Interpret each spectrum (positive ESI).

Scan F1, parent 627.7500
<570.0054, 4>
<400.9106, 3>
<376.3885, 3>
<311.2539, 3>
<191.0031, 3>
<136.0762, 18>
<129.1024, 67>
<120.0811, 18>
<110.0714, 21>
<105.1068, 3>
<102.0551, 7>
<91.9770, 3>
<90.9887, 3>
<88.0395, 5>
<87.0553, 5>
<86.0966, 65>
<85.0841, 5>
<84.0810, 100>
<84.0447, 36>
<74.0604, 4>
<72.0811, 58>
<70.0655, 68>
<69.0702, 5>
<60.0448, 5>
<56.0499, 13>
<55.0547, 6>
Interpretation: By mass alone: 136.0762 C8H10NO+, 129.1024 C6H13N2O+, 120.0811 C8H10N+, 110.0714 C5H8N3+, 102.0551 C4H8NO2+, 88.0395 C3H6NO2+, 86.0966 C5H12N+, 84.0810 C5H10N+, 84.0447 C4H6NO+, 72.0811 C4H10N+, 70.0655 C4H8N+, 56.0499 C3H6N+, 55.0547 C4H7+. It comes off at 3.6 min.

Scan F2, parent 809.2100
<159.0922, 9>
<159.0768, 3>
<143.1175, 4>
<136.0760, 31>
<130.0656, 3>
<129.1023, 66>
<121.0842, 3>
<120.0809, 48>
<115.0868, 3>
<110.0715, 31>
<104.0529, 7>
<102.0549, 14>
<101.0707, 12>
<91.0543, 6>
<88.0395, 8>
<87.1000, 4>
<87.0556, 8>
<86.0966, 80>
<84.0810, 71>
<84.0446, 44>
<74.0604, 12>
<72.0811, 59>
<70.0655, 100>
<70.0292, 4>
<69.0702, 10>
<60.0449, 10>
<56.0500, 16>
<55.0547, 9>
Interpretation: By mass alone: 159.0922 C10H11N2+, 136.0760 C8H10NO+, 129.1023 C6H13N2O+, 120.0809 C8H10N+, 110.0715 C5H8N3+, 102.0549 C4H8NO2+, 101.0707 C4H9N2O+, 91.0543 C7H7+, 88.0395 C3H6NO2+, 87.0556 C3H7N2O+, 86.0966 C5H12N+, 84.0810 C5H10N+, 84.0446 C4H6NO+, 74.0604 C3H8NO+, 72.0811 C4H10N+, 70.0655 C4H8N+, 69.0702 C5H9+, 60.0449 C2H6NO+, 56.0500 C3H6N+, 55.0547 C4H7+. It comes off at 4.0 min.

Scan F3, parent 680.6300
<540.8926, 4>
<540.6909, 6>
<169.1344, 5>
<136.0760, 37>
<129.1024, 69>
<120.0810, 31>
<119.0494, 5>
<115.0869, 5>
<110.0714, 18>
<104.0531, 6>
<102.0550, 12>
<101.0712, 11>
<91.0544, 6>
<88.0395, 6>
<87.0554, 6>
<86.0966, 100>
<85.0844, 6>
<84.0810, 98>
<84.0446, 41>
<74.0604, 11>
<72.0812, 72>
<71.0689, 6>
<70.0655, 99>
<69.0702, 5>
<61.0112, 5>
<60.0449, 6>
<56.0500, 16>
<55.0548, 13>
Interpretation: Tentative formulas, best first: C41H82N3O4+ (score 0.15, explains 93%). By mass alone: 136.0760 C8H10NO+, 129.1024 C6H13N2O+, 120.0810 C8H10N+, 115.0869 C5H11N2O+, 110.0714 C5H8N3+, 102.0550 C4H8NO2+, 101.0712 C4H9N2O+, 91.0544 C7H7+, 88.0395 C3H6NO2+, 87.0554 C3H7N2O+, 86.0966 C5H12N+, 84.0810 C5H10N+, 84.0446 C4H6NO+, 74.0604 C3H8NO+, 72.0812 C4H10N+, 70.0655 C4H8N+, 69.0702 C5H9+, 60.0449 C2H6NO+, 56.0500 C3H6N+, 55.0548 C4H7+. It comes off at 4.1 min.

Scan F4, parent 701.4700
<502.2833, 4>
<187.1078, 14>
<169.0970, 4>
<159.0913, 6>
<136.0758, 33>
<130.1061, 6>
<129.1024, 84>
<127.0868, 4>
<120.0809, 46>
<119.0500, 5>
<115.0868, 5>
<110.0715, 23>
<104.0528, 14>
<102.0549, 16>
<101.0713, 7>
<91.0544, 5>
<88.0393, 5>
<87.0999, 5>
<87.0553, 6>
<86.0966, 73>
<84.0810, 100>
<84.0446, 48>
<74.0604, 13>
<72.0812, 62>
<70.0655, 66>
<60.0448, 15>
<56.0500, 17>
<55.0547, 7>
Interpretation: Tentative formulas, best first: C35H65N4O10+ (score 0.28, explains 94%). By mass alone: 159.0913 C10H11N2+, 136.0758 C8H10NO+, 129.1024 C6H13N2O+, 120.0809 C8H10N+, 115.0868 C5H11N2O+, 110.0715 C5H8N3+, 102.0549 C4H8NO2+, 101.0713 C4H9N2O+, 91.0544 C7H7+, 88.0393 C3H6NO2+, 87.0553 C3H7N2O+, 86.0966 C5H12N+, 84.0810 C5H10N+, 84.0446 C4H6NO+, 74.0604 C3H8NO+, 72.0812 C4H10N+, 70.0655 C4H8N+, 60.0448 C2H6NO+, 56.0500 C3H6N+, 55.0547 C4H7+. It comes off at 3.7 min.

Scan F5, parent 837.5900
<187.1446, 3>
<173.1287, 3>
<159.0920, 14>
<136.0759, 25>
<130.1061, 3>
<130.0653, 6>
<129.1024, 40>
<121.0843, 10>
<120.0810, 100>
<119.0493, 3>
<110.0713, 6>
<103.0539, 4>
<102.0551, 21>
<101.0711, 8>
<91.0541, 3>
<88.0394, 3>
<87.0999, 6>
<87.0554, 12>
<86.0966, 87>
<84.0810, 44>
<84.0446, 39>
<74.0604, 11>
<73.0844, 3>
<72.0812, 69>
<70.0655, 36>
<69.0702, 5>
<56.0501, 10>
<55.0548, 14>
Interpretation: By mass alone: 159.0920 C10H11N2+, 136.0759 C8H10NO+, 130.0653 C9H8N+, 129.1024 C6H13N2O+, 120.0810 C8H10N+, 110.0713 C5H8N3+, 102.0551 C4H8NO2+, 101.0711 C4H9N2O+, 87.0554 C3H7N2O+, 86.0966 C5H12N+, 84.0810 C5H10N+, 84.0446 C4H6NO+, 74.0604 C3H8NO+, 72.0812 C4H10N+, 70.0655 C4H8N+, 56.0501 C3H6N+, 55.0548 C4H7+. It comes off at 4.2 min.

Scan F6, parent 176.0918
<176.0919, 7> <C7H14NO4+ precursor>
<167.0228, 3>
<159.0770, 3>
<159.0653, 4>
<158.0926, 6>
<149.0124, 11>
<131.0340, 7> <C5H7O4+ (loss of C2H7N)>
<131.0016, 3>
<130.0975, 7>
<130.0865, 44> <C6H12NO2+ (loss of CH2O2)>
<130.0500, 44> <C5H8NO3+ (loss of C2H6O)>
<116.0707, 20> <C5H10NO2+ (loss of C2H4O2)>
<113.0711, 3>
<112.0871, 2>
<102.0550, 2>
<85.0478, 2>
<85.0286, 6> <C4H5O2+ (loss of C3H9NO2)>
<84.0446, 100> <C4H6NO+ (loss of C3H8O3)>
<72.0811, 2>
<71.0687, 2>
<70.0655, 34> <C4H8N+>
<60.0561, 21>
<56.9653, 2>
<56.0500, 7> <C3H6N+>
Interpretation: Likely Poly(gamma-ethyl L-glutamate), CCOC(=O)CCC(N)C(=O)O (C7H13NO4, [M+H]+). Class: Carboxylic acids and derivatives. (p = 0.73). It comes off at 0.3 min.
Ranked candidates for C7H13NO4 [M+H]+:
Poly(gamma-ethyl L-glutamate), CCOC(=O)CCC(N)C(=O)O, p=0.73
something else, p=0.27

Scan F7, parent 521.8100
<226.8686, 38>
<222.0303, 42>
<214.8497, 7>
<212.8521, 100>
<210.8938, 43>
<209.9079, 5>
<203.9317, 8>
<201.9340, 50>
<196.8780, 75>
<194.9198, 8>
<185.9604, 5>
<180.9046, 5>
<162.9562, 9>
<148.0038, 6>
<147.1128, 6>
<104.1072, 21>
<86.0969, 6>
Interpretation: Likely inorganic or metal-containing ion. (p = 0.65). It comes off at 0.2 min.

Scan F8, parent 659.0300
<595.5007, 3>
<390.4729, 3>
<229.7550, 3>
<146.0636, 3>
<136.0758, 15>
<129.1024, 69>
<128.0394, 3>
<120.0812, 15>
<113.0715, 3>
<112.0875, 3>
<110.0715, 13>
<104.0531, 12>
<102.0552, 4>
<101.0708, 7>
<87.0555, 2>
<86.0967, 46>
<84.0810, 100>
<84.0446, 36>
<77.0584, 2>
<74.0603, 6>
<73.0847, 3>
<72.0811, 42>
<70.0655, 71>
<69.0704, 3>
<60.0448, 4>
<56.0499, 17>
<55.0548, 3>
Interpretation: By mass alone: 136.0758 C8H10NO+, 129.1024 C6H13N2O+, 120.0812 C8H10N+, 110.0715 C5H8N3+, 101.0708 C4H9N2O+, 86.0967 C5H12N+, 84.0810 C5H10N+, 84.0446 C4H6NO+, 74.0603 C3H8NO+, 72.0811 C4H10N+, 70.0655 C4H8N+, 56.0499 C3H6N+. It comes off at 3.5 min.

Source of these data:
Species: Mus musculus
Mass spectrometer: Q Exactive
Material: ileum
Method: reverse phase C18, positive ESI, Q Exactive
Extract: methanol-water (1:1)
Study: ABX 3D Mouse Plates 1-16
